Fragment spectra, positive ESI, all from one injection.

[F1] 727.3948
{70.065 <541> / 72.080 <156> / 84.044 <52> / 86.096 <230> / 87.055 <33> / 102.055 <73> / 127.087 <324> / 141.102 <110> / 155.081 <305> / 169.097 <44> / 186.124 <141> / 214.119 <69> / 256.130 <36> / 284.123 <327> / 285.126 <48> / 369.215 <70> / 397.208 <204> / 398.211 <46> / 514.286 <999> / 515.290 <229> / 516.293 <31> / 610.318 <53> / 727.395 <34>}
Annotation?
Small ions: 155.081 C7H11N2O2+, 141.102 C7H13N2O+, 127.087 C6H11N2O+, 102.055 C4H8NO2+, 86.096 C5H12N+, 84.044 C4H6NO+, 72.080 C4H10N+, 70.065 C4H8N+. RT = 487 s

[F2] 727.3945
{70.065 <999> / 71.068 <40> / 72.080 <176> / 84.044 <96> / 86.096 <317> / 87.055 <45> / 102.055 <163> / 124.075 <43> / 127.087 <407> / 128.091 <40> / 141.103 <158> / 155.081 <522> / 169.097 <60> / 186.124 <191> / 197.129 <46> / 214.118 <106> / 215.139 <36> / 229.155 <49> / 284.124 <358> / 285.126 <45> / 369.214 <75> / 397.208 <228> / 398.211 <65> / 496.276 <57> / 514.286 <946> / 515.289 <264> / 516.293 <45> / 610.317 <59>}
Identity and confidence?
Small ions: 155.081 C7H11N2O2+, 141.103 C7H13N2O+, 127.087 C6H11N2O+, 102.055 C4H8NO2+, 86.096 C5H12N+, 84.044 C4H6NO+, 70.065 C4H8N+. RT = 488 s

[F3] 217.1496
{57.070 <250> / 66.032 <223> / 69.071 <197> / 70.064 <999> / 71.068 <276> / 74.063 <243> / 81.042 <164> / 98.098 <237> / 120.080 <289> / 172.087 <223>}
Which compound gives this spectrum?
Unknown. RT = 487 s

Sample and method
Species: Pseudomonas aeruginosa
MS platform: timsTOF Pro
This injection: material: bacterial cell pellet; strain: isolate MHH16798; time: grown to OD600 about 2; method: reversed-phase C18 LC-MS, ESI positive, timsTOF Pro; extract: methanol; medium: LB medium
Study: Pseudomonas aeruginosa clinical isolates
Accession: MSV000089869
